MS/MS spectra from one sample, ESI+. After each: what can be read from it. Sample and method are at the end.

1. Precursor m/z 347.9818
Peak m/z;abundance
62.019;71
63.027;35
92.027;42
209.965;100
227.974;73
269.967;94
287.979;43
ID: Reads as inorganic or metal-containing ion. Confidence 0.80.

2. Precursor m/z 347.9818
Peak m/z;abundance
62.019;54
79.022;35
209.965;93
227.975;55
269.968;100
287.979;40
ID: Reads as inorganic or metal-containing ion. Confidence 0.80.

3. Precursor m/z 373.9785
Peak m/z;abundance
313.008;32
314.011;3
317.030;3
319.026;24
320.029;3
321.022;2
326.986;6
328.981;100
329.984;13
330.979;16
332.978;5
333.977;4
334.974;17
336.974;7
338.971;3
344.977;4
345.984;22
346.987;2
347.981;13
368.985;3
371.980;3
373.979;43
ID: Reads as inorganic or metal-containing ion. Confidence 0.65.

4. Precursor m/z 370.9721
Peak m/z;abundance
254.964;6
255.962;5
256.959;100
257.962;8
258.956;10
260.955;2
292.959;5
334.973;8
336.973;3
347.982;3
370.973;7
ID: Reads as inorganic or metal-containing ion. Confidence 0.65.

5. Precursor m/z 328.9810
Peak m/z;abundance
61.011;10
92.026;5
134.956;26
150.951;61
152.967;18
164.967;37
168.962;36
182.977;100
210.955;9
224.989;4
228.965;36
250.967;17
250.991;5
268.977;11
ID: Reads as inorganic or metal-containing ion. Confidence 0.80.

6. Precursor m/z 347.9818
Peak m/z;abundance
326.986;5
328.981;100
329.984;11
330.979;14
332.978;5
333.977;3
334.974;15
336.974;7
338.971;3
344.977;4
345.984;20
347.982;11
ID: Reads as inorganic or metal-containing ion. Confidence 0.65.

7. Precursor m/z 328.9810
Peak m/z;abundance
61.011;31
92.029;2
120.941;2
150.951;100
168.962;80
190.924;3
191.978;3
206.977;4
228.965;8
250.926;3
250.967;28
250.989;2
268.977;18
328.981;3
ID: Reads as inorganic or metal-containing ion. Confidence 0.80.

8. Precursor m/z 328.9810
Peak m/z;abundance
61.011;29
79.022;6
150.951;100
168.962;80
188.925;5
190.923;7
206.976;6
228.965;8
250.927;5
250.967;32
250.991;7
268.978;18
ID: Reads as inorganic or metal-containing ion. Confidence 0.80.

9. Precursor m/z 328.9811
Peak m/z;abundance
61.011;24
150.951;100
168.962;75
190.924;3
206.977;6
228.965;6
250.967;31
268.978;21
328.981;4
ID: Reads as inorganic or metal-containing ion. Confidence 0.80.

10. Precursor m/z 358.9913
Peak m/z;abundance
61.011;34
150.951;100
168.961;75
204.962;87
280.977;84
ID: Reads as inorganic or metal-containing ion. Confidence 0.80.

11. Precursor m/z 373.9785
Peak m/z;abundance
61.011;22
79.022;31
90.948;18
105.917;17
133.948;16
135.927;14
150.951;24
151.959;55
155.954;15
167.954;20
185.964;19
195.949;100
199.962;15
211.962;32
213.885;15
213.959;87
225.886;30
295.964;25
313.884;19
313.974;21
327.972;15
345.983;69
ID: Reads as inorganic or metal-containing ion. Confidence 0.80.

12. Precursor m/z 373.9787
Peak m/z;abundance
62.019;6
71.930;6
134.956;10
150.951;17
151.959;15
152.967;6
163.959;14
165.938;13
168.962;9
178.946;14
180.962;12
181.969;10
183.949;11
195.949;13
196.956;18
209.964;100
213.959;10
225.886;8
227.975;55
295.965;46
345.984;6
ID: Reads as inorganic or metal-containing ion. Confidence 0.80.

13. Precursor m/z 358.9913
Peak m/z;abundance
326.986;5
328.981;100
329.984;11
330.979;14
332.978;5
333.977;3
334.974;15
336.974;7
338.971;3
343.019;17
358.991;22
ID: Reads as inorganic or metal-containing ion. This scan alone may not settle the call. Confidence 0.78.

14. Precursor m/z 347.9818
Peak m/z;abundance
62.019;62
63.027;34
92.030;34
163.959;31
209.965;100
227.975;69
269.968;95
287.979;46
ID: Reads as inorganic or metal-containing ion. Confidence 0.80.

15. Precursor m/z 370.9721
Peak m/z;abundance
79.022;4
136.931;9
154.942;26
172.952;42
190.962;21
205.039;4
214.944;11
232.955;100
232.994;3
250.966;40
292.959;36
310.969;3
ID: Reads as inorganic or metal-containing ion. Confidence 0.80.

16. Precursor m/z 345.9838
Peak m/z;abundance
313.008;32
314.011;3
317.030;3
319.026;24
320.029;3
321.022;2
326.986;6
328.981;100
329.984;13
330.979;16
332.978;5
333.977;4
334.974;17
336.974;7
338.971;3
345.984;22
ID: Reads as inorganic or metal-containing ion. Confidence 0.65.

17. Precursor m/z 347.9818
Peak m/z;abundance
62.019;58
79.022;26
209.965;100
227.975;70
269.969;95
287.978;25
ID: Reads as inorganic or metal-containing ion. Confidence 0.80.

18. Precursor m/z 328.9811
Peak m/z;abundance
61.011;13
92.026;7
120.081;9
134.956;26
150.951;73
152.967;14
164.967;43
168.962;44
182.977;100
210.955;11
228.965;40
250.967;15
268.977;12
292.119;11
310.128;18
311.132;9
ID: Reads as inorganic or metal-containing ion. Confidence 0.80.

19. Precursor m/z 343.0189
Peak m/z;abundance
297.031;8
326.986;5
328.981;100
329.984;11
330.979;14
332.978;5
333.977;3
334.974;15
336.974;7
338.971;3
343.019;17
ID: Reads as inorganic or metal-containing ion. Confidence 0.65.

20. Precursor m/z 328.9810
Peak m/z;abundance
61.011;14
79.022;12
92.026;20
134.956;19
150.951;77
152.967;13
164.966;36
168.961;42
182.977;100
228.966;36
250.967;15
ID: Reads as inorganic or metal-containing ion. Confidence 0.80.

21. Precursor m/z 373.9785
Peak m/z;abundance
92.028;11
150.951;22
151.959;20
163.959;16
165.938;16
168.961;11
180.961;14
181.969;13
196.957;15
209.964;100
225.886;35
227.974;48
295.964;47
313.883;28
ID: Reads as inorganic or metal-containing ion. Confidence 0.80.

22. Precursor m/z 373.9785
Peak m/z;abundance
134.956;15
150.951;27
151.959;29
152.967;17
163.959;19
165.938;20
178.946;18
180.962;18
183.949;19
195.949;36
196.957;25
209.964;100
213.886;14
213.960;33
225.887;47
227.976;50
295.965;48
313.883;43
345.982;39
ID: Reads as inorganic or metal-containing ion. Confidence 0.80.
